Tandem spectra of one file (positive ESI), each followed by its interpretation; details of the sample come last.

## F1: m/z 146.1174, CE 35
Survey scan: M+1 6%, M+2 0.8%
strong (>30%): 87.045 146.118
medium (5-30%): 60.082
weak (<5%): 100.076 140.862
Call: Ion C7H16NO2+, likely [M]+ of C7H16NO2; structure open. Retention time: 6.2 min.
Ranked candidates for C7H16NO2 [M]+: Deoxycarnitine, C[N+](C)(C)CCCC(=O)O: 31%; Acetylcholine, CC(=O)OCC[N+](C)(C)C: 10%; not listed: 59%
Peak formulas, by exact mass: 60.082 C3H10N+ (C4H6O2 lost); 87.045 C4H7O2+ (C3H9N lost); 146.118 C7H16NO2+ (precursor)

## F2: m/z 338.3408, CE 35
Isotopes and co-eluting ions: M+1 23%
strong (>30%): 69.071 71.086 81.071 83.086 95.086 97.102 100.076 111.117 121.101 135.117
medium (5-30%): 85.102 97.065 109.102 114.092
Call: Ion C22H44NO+, likely [M+H]+ of C22H43NO; structure open. Retention time: 6.5 min.
Peak formulas, by exact mass: 69.071 C5H9+; 71.086 C5H11+; 81.071 C6H9+; 83.086 C6H11+; 85.102 C6H13+; 95.086 C7H11+; 97.065 C6H9O+; 97.102 C7H13+; 100.076 C5H10NO+; 109.102 C8H13+; 111.117 C8H15+; 114.092 C6H12NO+; 121.101 C9H13+; 135.117 C10H15+

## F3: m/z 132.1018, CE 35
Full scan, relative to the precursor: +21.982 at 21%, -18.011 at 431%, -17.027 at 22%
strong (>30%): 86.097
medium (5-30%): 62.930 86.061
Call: Ion C6H14NO2+, likely [M+H]+ of C6H13NO2; structure open. Likely class: Carboxylic acids and derivatives. Retention time: 6.3 min.
Ranked candidates for C6H13NO2 [M+H]+: Isoleucine, CCC(C)C(N)C(=O)O: 27%; Leucine, CC(C)CC(N)C(=O)O: 6%; not listed: 67%
Peak formulas, by exact mass: 86.061 C4H8NO+ (C2H6O lost); 86.097 C5H12N+ (CH2O2 lost)

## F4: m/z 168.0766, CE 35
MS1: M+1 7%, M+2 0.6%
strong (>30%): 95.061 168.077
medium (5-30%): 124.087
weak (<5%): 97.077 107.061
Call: [M+H]+ of C7H9N3O2, probably Spinacine, O=C(O)C1Cc2[nH]cnc2CN1. Likely class: Carboxylic acids and derivatives. Retention time: 6.6 min.
Ranked candidates for C7H9N3O2 [M+H]+: Spinacine, O=C(O)C1Cc2[nH]cnc2CN1: 86%; not listed: 14%
Peak formulas, by exact mass: 95.061 C5H7N2+ (C2H3NO2 lost); 124.087 C6H10N3+ (CO2 lost); 168.077 C7H10N3O2+ (precursor)

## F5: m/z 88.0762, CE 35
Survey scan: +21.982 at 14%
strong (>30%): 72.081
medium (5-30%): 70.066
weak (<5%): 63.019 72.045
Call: Ion formula C4H10NO+; adduct and structure open. A better scan would help confirm this. Retention time: 6.6 min.

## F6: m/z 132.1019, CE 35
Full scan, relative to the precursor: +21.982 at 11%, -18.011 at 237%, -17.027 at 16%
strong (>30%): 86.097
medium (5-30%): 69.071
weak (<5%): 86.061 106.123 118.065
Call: Ion C6H14NO2+, likely [M+H]+ of C6H13NO2; structure open. Likely class: Carboxylic acids and derivatives. Retention time: 5.7 min.
Ranked candidates for C6H13NO2 [M+H]+: Leucine, CC(C)CC(N)C(=O)O: 32%; Norleucine, CCCCC(N)C(=O)O: 7%; Isoleucine, CCC(C)C(N)C(=O)O: 4%; not listed: 57%
Peak formulas, by exact mass: 69.071 C5H9+ (CH5NO2 lost); 86.061 C4H8NO+ (C2H6O lost); 86.097 C5H12N+ (CH2O2 lost)

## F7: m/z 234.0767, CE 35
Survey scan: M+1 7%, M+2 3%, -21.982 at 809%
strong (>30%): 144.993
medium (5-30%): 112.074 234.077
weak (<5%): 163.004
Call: Ion C7H17NNaO4S+, likely [M+Na]+ of C7H17NO4S; structure open. Retention time: 6.3 min.
Ranked candidates for C7H17NO4S [M+Na]+: C[N+](C)(CCO)CCCS(=O)(=O)[O-]: 33%; not listed: 67%
Peak formulas, by exact mass: 112.074 C4H11NNaO+; 144.993 C3H6NaO3S+ (C4H11NO lost); 234.077 C7H17NNaO4S+ (precursor)

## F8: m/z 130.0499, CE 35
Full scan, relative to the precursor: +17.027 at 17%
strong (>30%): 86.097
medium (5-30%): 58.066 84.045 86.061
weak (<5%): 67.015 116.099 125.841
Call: Tentative composition C5H8NO3+. Much of the strong signal is not assigned to this ion. Retention time: 6.6 min.

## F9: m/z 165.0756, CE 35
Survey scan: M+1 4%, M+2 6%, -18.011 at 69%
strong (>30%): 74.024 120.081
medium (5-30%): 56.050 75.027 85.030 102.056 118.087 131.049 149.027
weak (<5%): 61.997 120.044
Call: By mass alone: 102.056 C4H8NO2+, 56.050 C3H6N+. Retention time: 6.6 min.

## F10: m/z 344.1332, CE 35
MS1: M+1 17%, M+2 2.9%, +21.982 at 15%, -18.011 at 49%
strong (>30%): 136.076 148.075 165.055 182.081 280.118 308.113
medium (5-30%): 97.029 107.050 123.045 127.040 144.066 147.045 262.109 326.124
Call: [M+H]+ of C15H21NO8; probably N-Fructosyl tyrosine, O=C(O)C(Cc1ccc(O)cc1)NCC1(O)OC(CO)C(O)C1O or a near isomer. Retention time: 6.1 min.
Ranked candidates for C15H21NO8 [M+H]+: N-(1-deoxy-fructopyranos-1-yl)-tyrosine betaine, O=C(O)C(Cc1ccc(O)cc1)NCC1(O)OCC(O)C(O)C1O: 18%; N-Fructosyl tyrosine, O=C(O)C(Cc1ccc(O)cc1)NCC1(O)OC(CO)C(O)C1O: 17%; O=C(O)C(Cc1ccc(O)cc1)NCC(=O)C(O)C(O)C(O)CO: 3%; not listed: 62%
Peak formulas, by exact mass: 97.029 C5H5O2+; 107.050 C7H7O+; 123.045 C7H7O2+; 127.040 C6H7O3+; 136.076 C8H10NO+; 144.066 C6H10NO3+; 147.045 C9H7O2+; 148.075 C9H10NO+; 165.055 C9H9O3+; 182.081 C9H12NO3+; 262.109 C14H16NO4+ (CH6O4 lost); 280.118 C14H18NO5+ (CH2O2 + H2O lost); 308.113 C15H18NO6+ (2 H2O lost); 326.124 C15H20NO7+ (H2O lost)

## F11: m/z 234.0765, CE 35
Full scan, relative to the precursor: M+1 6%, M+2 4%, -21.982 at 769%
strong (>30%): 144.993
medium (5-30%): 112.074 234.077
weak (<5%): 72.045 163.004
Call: Ion C7H17NNaO4S+, likely [M+Na]+ of C7H17NO4S; structure open. Retention time: 5.9 min.
Ranked candidates for C7H17NO4S [M+Na]+: C[N+](C)(CCO)CCCS(=O)(=O)[O-]: 33%; not listed: 67%
Peak formulas, by exact mass: 112.074 C4H11NNaO+; 144.993 C3H6NaO3S+ (C4H11NO lost); 234.077 C7H17NNaO4S+ (precursor)

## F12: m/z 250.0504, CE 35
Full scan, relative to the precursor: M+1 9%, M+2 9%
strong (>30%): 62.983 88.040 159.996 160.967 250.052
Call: Tentative composition C7H17KNO4S+. This ion alone may not settle the call. Retention time: 6.2 min.
Peak formulas, by exact mass: 88.040 C3H6NO2+; 160.967 C3H6KO3S+ (C4H11NO lost); 250.052 C7H17KNO4S+ (precursor)

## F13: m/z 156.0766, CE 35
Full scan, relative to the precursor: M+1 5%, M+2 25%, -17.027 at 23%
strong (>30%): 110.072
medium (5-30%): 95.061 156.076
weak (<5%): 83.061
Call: [M+H]+ of C6H9N3O2; probably histidine, NC(Cc1c[nH]cn1)C(=O)O or a near isomer. Retention time: 6.1 min.
Ranked candidates for C6H9N3O2 [M+H]+: histidine, NC(Cc1c[nH]cn1)C(=O)O: 45%; not listed: 55%
Peak formulas, by exact mass: 95.061 C5H7N2+ (CH3NO2 lost); 110.072 C5H8N3+ (CH2O2 lost); 156.076 C6H10N3O2+ (precursor)

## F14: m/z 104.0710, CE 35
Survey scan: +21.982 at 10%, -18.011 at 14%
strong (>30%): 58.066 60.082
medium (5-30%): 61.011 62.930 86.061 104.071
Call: Ion formula C4H10NO2+; adduct and structure open. Retention time: 5.8 min.
Ranked candidates: gamma-Butyrolactone, O=C1CCCO1 as [M+NH4]+: 27%; 4-(aminomethyl)oxetan-2-ol, NCC1CC(O)O1 as [M+H]+: 5%; 2-(methylamino)prop-2-ene-1,1-diol, C=C(NC)C(O)O as [M+H]+: 3%; not listed: 65%
Peak formulas, by exact mass: 58.066 C3H8N+ (CH2O2 lost); 60.082 C3H10N+ (CO2 lost); 86.061 C4H8NO+ (H2O lost); 104.071 C4H10NO2+ (precursor)

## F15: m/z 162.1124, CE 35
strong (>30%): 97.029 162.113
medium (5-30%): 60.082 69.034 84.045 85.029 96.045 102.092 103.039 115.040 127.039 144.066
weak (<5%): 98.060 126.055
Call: Ion formula C7H16NO3+; adduct and structure open. The spectrum may be mixed. Retention time: 6.4 min.
Peak formulas, by exact mass: 60.082 C3H10N+; 69.034 C4H5O+ (C3H11NO2 lost); 84.045 C4H6NO+ (C3H10O2 lost); 85.029 C4H5O2+ (C3H11NO lost); 96.045 C5H6NO+ (C2H10O2 lost); 98.060 C5H8NO+ (C2H8O2 lost); 102.092 C5H12NO+ (C2H4O2 lost); 103.039 C4H7O3+ (C3H9N lost); 162.113 C7H16NO3+ (precursor)

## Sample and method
Organism: Homo sapiens
Mass spectrometer: Thermo Q Exactive Orbitrap
Material: primary NK cells from blood
Time: day 3
Treatment: IL-2 and IL-15 stimulation
Title: Primary human and mouse NK cell metabolomics
